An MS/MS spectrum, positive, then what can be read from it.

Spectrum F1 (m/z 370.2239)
- 55.9320,0.114
- 65.0378,0.353 = C5H5+
- 77.0391,0.176 = C6H5+
- 79.0533,0.150 = C6H7+
- 91.0509,0.236
- 92.0483,0.815
- 93.0555,0.546 = C3H9O3+
- 103.0542,0.168 = C8H7+
- 107.0585,0.113
- 116.0508,0.342
- 117.0580,0.501
- 130.0635,1.000
- 131.0686,0.439
- 132.0459,0.176
- 132.0691,0.147
- 140.0452,0.113
- 143.0674,0.237
- 144.0787,0.342
- 146.0593,0.189
- 154.0620,0.117
- 155.0746,0.127
- 158.0582,0.232 = C10H8NO+
- 167.0720,0.114
- 180.0773,0.261
- 206.0855,0.178
- 207.0954,0.201
- 208.0963,0.184 = C11H14NO3+
- 209.1044,0.186
- 219.0891,0.263
- 220.0950,0.141
- 221.1066,0.844
- 222.1079,0.217
- 232.0903,0.112
- 235.1205,0.444
- 236.1188,0.132
- 253.1044,0.116 = C13H17O5+
Call: Tentative composition C19H32NO6+. The call may need more than this one scan. Confidence 0.52. It comes off at 1.6 min.

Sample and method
Species: Antarctic bacteria
Instrument: Agilent QTOF
Project: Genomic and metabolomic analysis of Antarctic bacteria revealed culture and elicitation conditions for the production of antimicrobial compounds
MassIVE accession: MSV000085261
